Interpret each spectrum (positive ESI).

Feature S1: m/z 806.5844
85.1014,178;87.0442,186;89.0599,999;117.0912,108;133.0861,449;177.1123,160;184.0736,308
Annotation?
Low-mass fragments fit 133.0861 C6H13O3+, 117.0912 C6H13O2+, 89.0599 C4H9O2+, 87.0442 C4H7O2+, 85.1014 C6H13+. Possible markers: 133.0861 (polyethylene glycol unit), 89.0599 (polyethylene glycol unit). RT = 10.5 min

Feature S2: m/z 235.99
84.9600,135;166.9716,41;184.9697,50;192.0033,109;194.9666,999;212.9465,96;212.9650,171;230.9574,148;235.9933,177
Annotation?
Likely inorganic or metal-containing ion. Confidence 0.80. RT = 15.0 min

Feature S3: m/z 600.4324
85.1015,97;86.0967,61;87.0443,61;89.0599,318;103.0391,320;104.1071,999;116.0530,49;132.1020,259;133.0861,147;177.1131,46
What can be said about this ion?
Low-mass fragments fit 133.0861 C6H13O3+, 132.1020 C6H14NO2+, 104.1071 C5H14NO+, 103.0391 C4H7O3+, 89.0599 C4H9O2+, 87.0443 C4H7O2+, 86.0967 C5H12N+, 85.1015 C6H13+. Possible markers: 104.1071 (choline), 89.0599 (polyethylene glycol unit). RT = 10.6 min

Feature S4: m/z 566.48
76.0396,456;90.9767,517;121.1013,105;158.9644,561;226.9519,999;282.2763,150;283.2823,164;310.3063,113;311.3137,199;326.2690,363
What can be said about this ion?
Low-mass fragments fit 121.1013 C9H13+, 76.0396 C2H6NO2+. RT = 12.3 min

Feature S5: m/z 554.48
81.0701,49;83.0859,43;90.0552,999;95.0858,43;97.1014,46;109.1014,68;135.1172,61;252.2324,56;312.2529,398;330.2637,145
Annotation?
Low-mass fragments fit 135.1172 C10H15+, 109.1014 C8H13+, 90.0552 C3H8NO2+. RT = 13.0 min

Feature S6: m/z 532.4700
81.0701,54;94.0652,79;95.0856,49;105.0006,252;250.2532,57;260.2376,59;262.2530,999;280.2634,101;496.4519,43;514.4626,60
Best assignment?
Low-mass fragments fit 94.0652 C6H8N+, 81.0701 C6H9+. RT = 11.3 min

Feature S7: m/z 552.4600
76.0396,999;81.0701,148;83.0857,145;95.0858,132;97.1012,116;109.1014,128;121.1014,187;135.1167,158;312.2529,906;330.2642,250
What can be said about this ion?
Low-mass fragments fit 135.1167 C10H15+, 121.1014 C9H13+, 109.1014 C8H13+, 97.1012 C7H13+, 95.0858 C7H11+, 83.0857 C6H11+, 81.0701 C6H9+, 76.0396 C2H6NO2+. RT = 11.6 min

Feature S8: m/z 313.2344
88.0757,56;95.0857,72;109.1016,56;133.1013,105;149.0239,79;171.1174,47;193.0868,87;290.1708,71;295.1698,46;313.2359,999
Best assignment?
Low-mass fragments fit 109.1016 C8H13+, 95.0857 C7H11+, 88.0757 C4H10NO+. RT = 10.4 min

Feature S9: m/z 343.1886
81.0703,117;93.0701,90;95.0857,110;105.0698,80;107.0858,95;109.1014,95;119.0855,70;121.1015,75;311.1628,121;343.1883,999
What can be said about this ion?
Low-mass fragments fit 121.1015 C9H13+, 119.0855 C9H11+, 109.1014 C8H13+, 107.0858 C8H11+, 105.0698 C8H9+, 95.0857 C7H11+, 93.0701 C7H9+, 81.0703 C6H9+. RT = 10.3 min

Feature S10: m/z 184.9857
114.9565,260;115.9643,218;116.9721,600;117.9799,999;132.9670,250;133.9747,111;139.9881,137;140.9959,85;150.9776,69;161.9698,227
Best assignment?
Likely inorganic or metal-containing ion. Confidence 0.80. RT = 11.2 min

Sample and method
Species named by the depositors: Pseudonitzschia
Mass spectrometer: Q-Exactive
Material: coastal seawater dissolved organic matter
Setting: coastal seawater site
Extract: unfiltered
Dataset: Pseudonitzschia Metabolomes
Keywords: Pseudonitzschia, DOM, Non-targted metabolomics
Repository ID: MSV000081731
